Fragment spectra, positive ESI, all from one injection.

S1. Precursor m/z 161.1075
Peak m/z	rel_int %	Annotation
146.084	100
161.107	94	C10H13N2+ (precursor)
134.097	90	C9H12N+ loss of HCN
135.107	51
149.117	38
148.114	28
120.082	23	C8H10N+ loss of C2H3N
145.075	17	C9H9N2+ loss of CH4
131.054	15
145.095	12
118.062	11
147.091	11	C9H11N2+ loss of CH2
Assignment: Ion C10H13N2+, likely [M+H]+ of C10H12N2; structure open. It comes off at 50.5 min.

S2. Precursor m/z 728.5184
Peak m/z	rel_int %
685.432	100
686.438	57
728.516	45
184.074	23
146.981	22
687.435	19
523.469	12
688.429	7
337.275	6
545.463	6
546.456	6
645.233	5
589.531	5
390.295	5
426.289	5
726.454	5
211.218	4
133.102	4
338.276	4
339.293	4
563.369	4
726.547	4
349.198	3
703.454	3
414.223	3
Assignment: The ion is C38H76NNaO8P+. This ion alone may not settle the call. Much of the strong signal is not assigned to this ion. It comes off at 50.7 min.

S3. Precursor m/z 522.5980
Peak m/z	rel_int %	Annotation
522.596	100	C36H76N+ (precursor)
270.319	8	C18H40N+
271.329	2
519.339	1
519.404	1
520.347	1
268.295	1
150.133	1
Assignment: Ion formula probably C36H76N+. It comes off at 50.8 min.

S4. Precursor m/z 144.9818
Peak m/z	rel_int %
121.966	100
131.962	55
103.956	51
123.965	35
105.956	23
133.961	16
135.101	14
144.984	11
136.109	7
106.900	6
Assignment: Reads as inorganic or metal-containing ion. It comes off at 50.9 min.

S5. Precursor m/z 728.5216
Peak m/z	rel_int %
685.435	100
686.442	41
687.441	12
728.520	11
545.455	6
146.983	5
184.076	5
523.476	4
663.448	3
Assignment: Ion formula probably C38H76NNaO8P+. This ion alone may not settle the call. Much of the strong signal is not assigned to this ion. It comes off at 51.1 min.

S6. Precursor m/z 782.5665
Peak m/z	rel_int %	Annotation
184.075	100
782.565	28	C42H82NNaO8P+ (precursor)
146.982	17	C2H5NaO4P+
122.096	10
599.497	9
185.074	7
780.549	6
577.525	4	C37H69O4+
597.488	4
723.476	4
575.505	3
598.482	3
Assignment: Ion formula probably C42H82NNaO8P+. It comes off at 52.0 min.

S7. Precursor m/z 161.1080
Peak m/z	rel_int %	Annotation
161.108	100	C10H13N2+ (precursor)
134.096	85	C9H12N+ loss of HCN
149.121	62
146.085	49
135.105	48
148.112	43
120.079	26
159.094	21
145.085	18
132.072	17
104.051	17	C7H6N+ loss of C3H7N
121.089	14
147.090	13
Assignment: Ion formula probably C10H13N2+. It comes off at 52.1 min.

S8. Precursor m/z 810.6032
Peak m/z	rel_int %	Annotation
150.127	100	C10H16N+
184.073	30	C5H15NO4P+
808.595	29
146.980	26
810.604	23	C46H85NO8P+ (precursor)
809.035	10
151.133	10
807.578	9
625.523	9
207.999	8	C5H7NO6P+
806.548	7
135.105	6
627.550	6
603.541	6	C39H71O4+
626.518	5
119.026	5
531.333	5
769.360	5
145.079	5
605.541	5
749.516	5
270.981	4
263.238	4
123.118	4
134.089	4
185.068	4
623.503	4
750.499	3
806.686	3
Assignment: Ion C46H85NO8P+, likely [M+H]+ of C46H84NO8P; structure open. Likely class: Glycerophospholipids. It comes off at 52.8 min.

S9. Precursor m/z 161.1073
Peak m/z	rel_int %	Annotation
161.108	100	C10H13N2+ (precursor)
134.095	98	C9H12N+ loss of HCN
135.104	55
146.085	51
149.120	49
147.084	37
148.109	25
106.066	18	C7H8N+ loss of C3H5N
120.076	18
145.077	16	C9H9N2+ loss of CH4
118.060	13
Assignment: Ion C10H13N2+, likely [M+H]+ of C10H12N2; structure open. It comes off at 53.1 min.

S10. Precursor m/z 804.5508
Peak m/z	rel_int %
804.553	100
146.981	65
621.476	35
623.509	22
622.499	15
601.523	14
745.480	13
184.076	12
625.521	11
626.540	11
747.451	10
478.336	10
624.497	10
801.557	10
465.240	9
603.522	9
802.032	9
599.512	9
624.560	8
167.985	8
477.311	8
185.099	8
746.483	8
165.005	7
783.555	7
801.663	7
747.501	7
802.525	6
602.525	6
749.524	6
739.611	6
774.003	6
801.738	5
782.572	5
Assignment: Ion formula probably C46H79NO8P+. It comes off at 53.6 min.

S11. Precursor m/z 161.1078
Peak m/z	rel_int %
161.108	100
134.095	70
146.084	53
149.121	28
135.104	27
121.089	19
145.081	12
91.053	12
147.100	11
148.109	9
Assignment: Ion formula probably C10H13N2+. It comes off at 53.6 min.

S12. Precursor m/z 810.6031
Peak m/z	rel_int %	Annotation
150.127	100	C10H16N+
184.074	48
810.612	25
146.982	18
808.580	16
135.102	13	C6H15O3+
626.519	13
151.132	10
603.537	9	C39H71O4+
807.566	9
750.535	9
625.521	8
774.478	7
627.530	7
782.541	6
207.998	6
604.536	6
806.549	6
809.014	5
742.557	4
270.986	4
461.209	4
750.499	4
773.513	4
808.488	4
Assignment: Ion C46H85NO8P+, likely [M+H]+ of C46H84NO8P; structure open. Likely class: Glycerophospholipids. It comes off at 53.7 min.

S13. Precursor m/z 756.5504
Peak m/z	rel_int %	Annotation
184.075	100
146.983	19	C4H4O4P+
756.546	14	C42H79NO8P+ (precursor)
573.495	13
185.085	11
361.265	9
551.489	7
697.506	7
574.476	6
753.562	5
552.513	5	C38H66NO+
752.491	5
753.512	5
685.450	5
754.509	5
226.945	5
575.507	5	C37H67O4+ loss of C5H12NO4P
697.477	5	C39H70O8P+ loss of C3H9N
441.243	5	C23H38O6P+
613.554	4
180.822	4
752.804	4
738.802	4
150.127	4
732.164	4
431.737	4
123.126	4
504.257	4
547.469	4
711.117	4
119.087	4
240.929	4
754.013	4
723.475	3
754.456	3
Assignment: Ion C42H79NO8P+, likely [M+H]+ of C42H78NO8P; structure open. It comes off at 53.9 min.

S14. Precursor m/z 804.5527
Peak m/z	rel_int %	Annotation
146.982	100	C2H5NaO4P+
804.556	88	C44H80NNaO8P+ (precursor)
621.481	63
623.498	29
745.472	25	C41H71NaO8P+ loss of C3H9N
622.494	21
625.515	20
603.532	17
749.502	17	C41H75NaO8P+ loss of C3H5N
313.276	16	C19H37O3+
599.504	16
600.497	14
602.541	13
623.569	12
626.523	11
184.075	11
624.492	11
746.482	10	C40H70NNaO8P+ loss of C4H10
747.494	10	C41H73NaO8P+ loss of C3H7N
524.326	9
600.588	9
626.509	9
131.087	8	C10H11+
148.989	8
601.520	8
135.112	8
627.513	7
208.004	7
748.524	7
748.479	7
489.247	7
147.986	7
627.549	7
467.251	6
441.242	6
501.398	6
Assignment: Ion C44H80NNaO8P+, likely [M+Na]+ of C44H80NO8P; structure open. Likely class: Glycerophospholipids. It comes off at 54.1 min.

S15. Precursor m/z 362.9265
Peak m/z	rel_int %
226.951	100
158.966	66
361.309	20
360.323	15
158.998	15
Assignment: Reads as inorganic or metal-containing ion. This scan alone may not settle the call. It comes off at 54.2 min.

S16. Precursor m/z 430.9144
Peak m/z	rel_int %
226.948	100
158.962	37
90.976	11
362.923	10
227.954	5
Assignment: Reads as inorganic or metal-containing ion. It comes off at 54.6 min.

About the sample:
Organism: Homo sapiens
Acquired on: maXis
Study design: Metabolomics of human cystic fibrosis lung tissue samples analysed by mass spectrometry.
Clinical group: cystic fibrosis
Method: maXis instrument
Material: lung tissue
Data set: CysticFibrosis LungTissue
Tags: Cysticn Fibrosis, lung
